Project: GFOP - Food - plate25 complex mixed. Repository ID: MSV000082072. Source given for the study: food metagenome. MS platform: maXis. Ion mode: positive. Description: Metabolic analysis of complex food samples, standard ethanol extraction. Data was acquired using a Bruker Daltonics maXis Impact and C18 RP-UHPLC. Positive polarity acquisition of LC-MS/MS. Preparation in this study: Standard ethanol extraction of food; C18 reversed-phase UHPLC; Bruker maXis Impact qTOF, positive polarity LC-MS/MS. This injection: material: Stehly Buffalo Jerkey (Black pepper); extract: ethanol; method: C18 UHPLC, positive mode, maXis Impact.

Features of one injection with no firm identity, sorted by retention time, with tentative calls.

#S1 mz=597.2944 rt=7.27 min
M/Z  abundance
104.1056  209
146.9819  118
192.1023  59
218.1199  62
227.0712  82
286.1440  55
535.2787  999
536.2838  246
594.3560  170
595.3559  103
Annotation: Ion formula C36H41N2O6+; adduct and structure open. A better scan would help confirm this.

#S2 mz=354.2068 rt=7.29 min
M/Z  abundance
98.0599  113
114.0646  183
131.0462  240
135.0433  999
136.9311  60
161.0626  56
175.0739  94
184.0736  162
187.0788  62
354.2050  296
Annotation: Ion formula C22H28NO3+; adduct and structure open. A better scan would help confirm this. Confidence 0.97.
Assigned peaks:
- 354.2050 = C22H28NO3+ precursor
- 135.0433 = C8H7O2+
- 98.0599 = C5H8NO+

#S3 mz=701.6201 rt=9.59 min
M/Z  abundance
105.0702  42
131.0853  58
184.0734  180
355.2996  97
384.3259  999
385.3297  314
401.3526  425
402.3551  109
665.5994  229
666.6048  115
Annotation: Best ion formula, uncertain: C44H81N2O4+. Confidence 0.67.
Assigned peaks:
- 666.6048 = C44H78N2O2+•
- 665.5994 = C44H77N2O2+ (loss of 2 H2O)
- 401.3526 = C26H45N2O+
- 384.3259 = C26H42NO+
- 355.2996 = C25H39O+
- 184.0734 = C9H12O4+•
- 131.0853 = C10H11+
- 105.0702 = C8H9+
Ranked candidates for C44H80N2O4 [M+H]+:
- CCCCCCC(O)CCCCCCCCCCC(=O)NCc1cccc(CNC(=O)CCCCCCCCCCC(O)CCCCCC)c1 0.28
- CCCCCCC(O)CCCCCCCCCCC(=O)NCc1ccc(CNC(=O)CCCCCCCCCCC(O)CCCCCC)cc1 0.17
- CCCCCCCC(O)CCCCCCCCCC(=O)NCc1cccc(CNC(=O)CCCCCCCCCC(O)CCCCCCC)c1 0.03
- not listed 0.52

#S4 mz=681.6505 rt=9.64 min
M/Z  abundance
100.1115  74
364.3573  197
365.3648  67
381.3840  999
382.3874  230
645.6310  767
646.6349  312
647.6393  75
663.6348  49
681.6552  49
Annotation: Tentatively CCCCCCC(O)CCCCCCCCCCC(=O)NCCCCCCNC(=O)CCCCCCCCCCC(O)CCCCCC or a related isomer (C42H84N2O4, [M+H]+). Confidence 0.51.
Assigned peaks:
- 681.6552 = C42H85N2O4+ precursor
- 381.3840 = C24H49N2O+
- 364.3573 = C24H46NO+
- 100.1115 = C6H14N+
Ranked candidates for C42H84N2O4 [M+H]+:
- CCCCCCC(O)CCCCCCCCCCC(=O)NCCCCCCNC(=O)CCCCCCCCCCC(O)CCCCCC 0.51
- CCCCCCCCC(O)CCCCCCCCC(=O)NCCCCCCNC(=O)CCCCCCCCC(O)CCCCCCCC 0.04
- not listed 0.45

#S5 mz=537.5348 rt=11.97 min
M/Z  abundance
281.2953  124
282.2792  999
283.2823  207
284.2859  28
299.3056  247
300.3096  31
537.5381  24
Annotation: Tentatively N-[2-(hexadecanoylamino)ethyl]hexadecanamide, CCCCCCCCCCCCCCCC(=O)NCCNC(=O)CCCCCCCCCCCCCCC or a related isomer (C34H68N2O2, [M+H]+). Confidence 0.68.
Assigned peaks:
- 537.5381 = C34H69N2O2+ precursor
- 299.3056 = C18H39N2O+
- 282.2792 = C18H36NO+
- 281.2953 = C18H37N2+
Ranked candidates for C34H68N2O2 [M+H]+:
- N-[2-(hexadecanoylamino)ethyl]hexadecanamide, CCCCCCCCCCCCCCCC(=O)NCCNC(=O)CCCCCCCCCCCCCCC 0.68
- not listed 0.32

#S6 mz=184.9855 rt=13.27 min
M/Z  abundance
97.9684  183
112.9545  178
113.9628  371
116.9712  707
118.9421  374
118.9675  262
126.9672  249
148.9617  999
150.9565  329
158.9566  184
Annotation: Likely inorganic or metal-containing ion. Confidence 0.80.
